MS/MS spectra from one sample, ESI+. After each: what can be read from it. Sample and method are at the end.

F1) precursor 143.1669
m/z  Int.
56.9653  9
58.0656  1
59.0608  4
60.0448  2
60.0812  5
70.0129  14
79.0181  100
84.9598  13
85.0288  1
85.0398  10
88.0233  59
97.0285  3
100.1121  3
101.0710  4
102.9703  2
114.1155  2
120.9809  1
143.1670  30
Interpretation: No annotation. RT = 215 s

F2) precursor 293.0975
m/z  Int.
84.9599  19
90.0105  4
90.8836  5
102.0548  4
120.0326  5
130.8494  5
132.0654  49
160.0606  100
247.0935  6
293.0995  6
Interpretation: Likely EDTA, O=C(O)CN(CCN(CC(=O)O)CC(=O)O)CC(=O)O (C10H16N2O8, [M+H]+). (p = 0.82). RT = 81 s.
Peak assignments: 293.0995 precursor; 247.0935 C9H15N2O6+ loss of CH2O2; 160.0606 C6H10NO4+ from *CCN(CC(=O)O)CC(=O)O; 132.0654 C5H10NO3+ loss of C5H7NO5; 102.0548 C4H8NO2+ loss of C6H9NO6
Possible structures for C10H16N2O8 [M+H]+ (probability): 0.82 EDTA, O=C(O)CN(CCN(CC(=O)O)CC(=O)O)CC(=O)O; 0.18 something else

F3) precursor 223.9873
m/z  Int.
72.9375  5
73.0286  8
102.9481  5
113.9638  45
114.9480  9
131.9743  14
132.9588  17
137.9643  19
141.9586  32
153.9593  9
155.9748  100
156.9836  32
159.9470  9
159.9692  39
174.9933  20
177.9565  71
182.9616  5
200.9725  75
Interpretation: Reads as inorganic or metal-containing ion. (p = 0.80). RT = 296 s

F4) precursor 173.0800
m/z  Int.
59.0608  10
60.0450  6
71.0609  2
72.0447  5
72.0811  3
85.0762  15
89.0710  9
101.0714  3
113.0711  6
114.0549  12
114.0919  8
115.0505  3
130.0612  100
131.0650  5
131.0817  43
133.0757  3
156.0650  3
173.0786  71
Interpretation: By mass alone: 131.0817 C5H11N2O2+, 114.0549 C5H8NO2+, 113.0711 C5H9N2O+. RT = 470 s

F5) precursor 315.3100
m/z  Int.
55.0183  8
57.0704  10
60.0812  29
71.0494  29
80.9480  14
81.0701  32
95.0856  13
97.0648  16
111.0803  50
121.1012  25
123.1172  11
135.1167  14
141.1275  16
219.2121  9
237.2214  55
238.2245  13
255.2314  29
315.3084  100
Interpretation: By mass alone: 111.0803 C7H11O+, 97.0648 C6H9O+, 95.0856 C7H11+, 81.0701 C6H9+, 71.0494 C4H7O+, 60.0812 C3H10N+, 57.0704 C4H9+, 55.0183 C3H3O+. RT = 197 s

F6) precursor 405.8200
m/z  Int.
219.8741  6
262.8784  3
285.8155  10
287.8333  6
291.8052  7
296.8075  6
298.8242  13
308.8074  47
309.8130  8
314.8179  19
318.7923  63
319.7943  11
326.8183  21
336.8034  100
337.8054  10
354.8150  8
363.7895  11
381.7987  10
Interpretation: Reads as inorganic or metal-containing ion. (p = 0.80). RT = 503 s

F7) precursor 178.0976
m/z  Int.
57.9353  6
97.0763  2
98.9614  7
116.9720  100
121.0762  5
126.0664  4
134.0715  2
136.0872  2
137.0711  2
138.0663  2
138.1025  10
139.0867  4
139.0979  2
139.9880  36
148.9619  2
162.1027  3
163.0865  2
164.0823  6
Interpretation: The ion is C9H12N3O+. A better scan would help confirm this. Much of the strong signal is not assigned to this ion. RT = 458 s

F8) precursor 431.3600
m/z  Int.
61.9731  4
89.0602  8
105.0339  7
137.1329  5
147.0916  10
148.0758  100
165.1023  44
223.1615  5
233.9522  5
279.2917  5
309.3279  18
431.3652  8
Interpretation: By mass alone: 165.1023 C9H13N2O+, 147.0916 C9H11N2+, 89.0602 C4H9O2+. RT = 352 s

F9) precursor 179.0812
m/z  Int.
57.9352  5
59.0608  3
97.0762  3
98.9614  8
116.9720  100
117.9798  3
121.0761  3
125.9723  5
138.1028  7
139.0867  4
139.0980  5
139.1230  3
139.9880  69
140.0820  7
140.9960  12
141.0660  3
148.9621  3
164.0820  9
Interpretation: Not annotated. RT = 461 s

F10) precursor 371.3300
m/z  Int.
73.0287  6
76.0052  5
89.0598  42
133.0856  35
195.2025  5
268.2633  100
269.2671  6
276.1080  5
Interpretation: By mass alone: 89.0598 C4H9O2+, 73.0287 C3H5O2+. RT = 231 s

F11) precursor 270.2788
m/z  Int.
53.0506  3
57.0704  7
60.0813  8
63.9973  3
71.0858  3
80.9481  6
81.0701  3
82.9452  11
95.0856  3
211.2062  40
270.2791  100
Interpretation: [M]+ of C17H36NO; best candidate, uncertain: trimethyl(5-oxotetradecyl)azanium, CCCCCCCCCC(=O)CCCC[N+](C)(C)C. (p = 0.52). RT = 234 s.
Peak assignments: 270.2791 precursor; 211.2062 C14H27O+ loss of C3H9N; 95.0856 C7H11+ loss of C10H25NO; 81.0701 C6H9+ loss of C11H27NO; 71.0858 C5H11+ loss of C12H25NO; 60.0813 C3H10N+; 57.0704 C4H9+
Possible structures for C17H36NO [M]+ (probability): 0.52 trimethyl(5-oxotetradecyl)azanium, CCCCCCCCCC(=O)CCCC[N+](C)(C)C; 0.48 something else

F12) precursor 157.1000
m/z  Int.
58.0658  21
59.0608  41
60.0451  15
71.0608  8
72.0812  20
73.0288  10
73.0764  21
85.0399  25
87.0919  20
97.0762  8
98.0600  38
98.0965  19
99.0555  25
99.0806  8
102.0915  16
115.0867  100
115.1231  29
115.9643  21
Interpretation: Ion C7H13N2O2+, likely [M+H]+ of C7H12N2O2; structure open. (p = 0.73). RT = 464 s.
Peak assignments: 115.0867 C5H11N2O+ loss of C2H2O; 102.0915 C5H12NO+ loss of C2HNO; 99.0806 C6H11O+ loss of CH2N2O; 99.0555 C4H7N2O+ loss of C3H6O; 98.0965 C6H12N+ loss of CHNO2; 98.0600 C5H8NO+ loss of C2H5NO; 97.0762 C5H9N2+ loss of C2H4O2; 87.0919 C4H11N2+ loss of C3H2O2; 85.0399 C3H5N2O+ loss of C4H8O; 73.0764 C3H9N2+ loss of C4H4O2; 73.0288 C3H5O2+ loss of C4H8N2; 72.0812 C4H10N+ loss of C3H3NO2; 71.0608 C3H7N2+ loss of C4H6O2; 60.0451 C2H6NO+ loss of C5H7NO; 59.0608 C2H7N2+ loss of C5H6O2; 58.0658 C3H8N+ loss of C4H5NO2

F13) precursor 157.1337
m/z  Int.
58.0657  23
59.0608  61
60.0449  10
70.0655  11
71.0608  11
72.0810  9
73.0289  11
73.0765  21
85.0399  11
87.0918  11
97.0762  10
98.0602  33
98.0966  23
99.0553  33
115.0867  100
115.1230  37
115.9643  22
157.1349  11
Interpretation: Ion C8H17N2O+, likely [M+H]+ of C8H16N2O; structure open. (p = 0.84). RT = 467 s.
Peak assignments: 157.1349 precursor; 115.1230 C6H15N2+ loss of C2H2O; 115.0867 C5H11N2O+ loss of C3H6; 99.0553 C4H7N2O+ loss of C4H10; 98.0966 C6H12N+ loss of C2H5NO; 98.0602 C5H8NO+ loss of C3H9N; 97.0762 C5H9N2+ loss of C3H8O; 87.0918 C4H11N2+ loss of C4H6O; 85.0399 C3H5N2O+ loss of C5H12; 73.0765 C3H9N2+ loss of C5H8O; 72.0810 C4H10N+ loss of C4H7NO; 71.0608 C3H7N2+ loss of C5H10O; 70.0655 C4H8N+ loss of C4H9NO; 60.0449 C2H6NO+ loss of C6H11N; 59.0608 C2H7N2+ loss of C6H10O; 58.0657 C3H8N+ loss of C5H9NO

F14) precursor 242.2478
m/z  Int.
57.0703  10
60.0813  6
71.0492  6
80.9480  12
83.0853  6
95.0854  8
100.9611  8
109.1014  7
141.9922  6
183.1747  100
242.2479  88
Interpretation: Ion C15H32NO+, likely [M]+ of C15H32NO; structure open. (p = 0.87). RT = 189 s.
Peak assignments: 242.2479 precursor; 183.1747 C12H23O+ loss of C3H9N; 109.1014 C8H13+ loss of C7H19NO; 95.0854 C7H11+ loss of C8H21NO; 83.0853 C6H11+ loss of C9H21NO; 71.0492 C4H7O+ loss of C11H25N; 60.0813 C3H10N+ loss of C12H22O; 57.0703 C4H9+ loss of C11H23NO
Possible structures for C15H32NO [M]+ (probability): 0.20 CCCCCCCC(=O)CCCC[N+](C)(C)C (in silico); 0.80 something else

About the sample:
Source given for the study: environmental samples
MS platform: Q Exactive
Preparation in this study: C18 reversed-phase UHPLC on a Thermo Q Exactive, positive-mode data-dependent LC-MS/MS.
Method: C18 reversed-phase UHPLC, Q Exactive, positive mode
Project: EMP 500 Metabolomics
